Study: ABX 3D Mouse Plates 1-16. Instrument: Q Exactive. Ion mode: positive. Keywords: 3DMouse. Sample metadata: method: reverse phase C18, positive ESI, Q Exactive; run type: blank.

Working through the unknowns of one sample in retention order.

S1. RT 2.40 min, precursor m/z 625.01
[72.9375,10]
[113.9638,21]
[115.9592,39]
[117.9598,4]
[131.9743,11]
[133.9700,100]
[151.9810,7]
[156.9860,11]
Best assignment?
Likely inorganic or metal-containing ion.

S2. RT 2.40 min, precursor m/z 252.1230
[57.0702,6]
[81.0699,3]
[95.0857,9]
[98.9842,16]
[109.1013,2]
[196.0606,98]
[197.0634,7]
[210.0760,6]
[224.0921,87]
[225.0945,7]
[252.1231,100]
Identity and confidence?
Low-mass fragments fit 95.0857 C7H11+, 57.0702 C4H9+.

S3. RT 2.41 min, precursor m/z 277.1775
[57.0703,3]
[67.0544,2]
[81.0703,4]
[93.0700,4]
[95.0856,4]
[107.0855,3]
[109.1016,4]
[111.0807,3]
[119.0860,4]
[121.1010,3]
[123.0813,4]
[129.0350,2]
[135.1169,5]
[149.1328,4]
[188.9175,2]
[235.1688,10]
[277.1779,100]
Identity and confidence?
Low-mass fragments fit 149.1328 C11H17+, 135.1169 C10H15+, 123.0813 C8H11O+, 121.1010 C9H13+, 111.0807 C7H11O+, 109.1016 C8H13+, 107.0855 C8H11+, 95.0856 C7H11+, 93.0700 C7H9+, 81.0703 C6H9+, 67.0544 C5H7+, 57.0703 C4H9+.

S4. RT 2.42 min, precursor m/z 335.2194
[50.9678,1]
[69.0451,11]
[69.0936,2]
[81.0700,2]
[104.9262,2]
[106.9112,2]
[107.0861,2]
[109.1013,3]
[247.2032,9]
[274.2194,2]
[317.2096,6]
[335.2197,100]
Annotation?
Low-mass fragments fit 109.1013 C8H13+, 107.0861 C8H11+, 81.0700 C6H9+, 69.0451 C3H5N2+.

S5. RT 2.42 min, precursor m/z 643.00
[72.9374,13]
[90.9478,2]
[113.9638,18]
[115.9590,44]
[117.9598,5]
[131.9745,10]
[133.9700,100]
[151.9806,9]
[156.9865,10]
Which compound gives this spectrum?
Likely inorganic or metal-containing ion.

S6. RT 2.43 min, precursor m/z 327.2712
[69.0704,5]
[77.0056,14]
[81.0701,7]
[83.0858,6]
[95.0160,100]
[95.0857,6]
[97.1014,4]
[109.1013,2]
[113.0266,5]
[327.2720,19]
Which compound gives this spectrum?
Low-mass fragments fit 95.0857 C7H11+, 83.0858 C6H11+, 81.0701 C6H9+.

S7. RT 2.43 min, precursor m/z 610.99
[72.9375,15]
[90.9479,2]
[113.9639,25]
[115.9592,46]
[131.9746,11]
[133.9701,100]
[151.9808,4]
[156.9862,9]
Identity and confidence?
Likely inorganic or metal-containing ion.

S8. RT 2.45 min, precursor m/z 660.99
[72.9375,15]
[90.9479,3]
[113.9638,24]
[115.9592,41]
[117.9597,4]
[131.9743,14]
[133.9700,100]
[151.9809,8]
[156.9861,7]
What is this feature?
Likely inorganic or metal-containing ion.
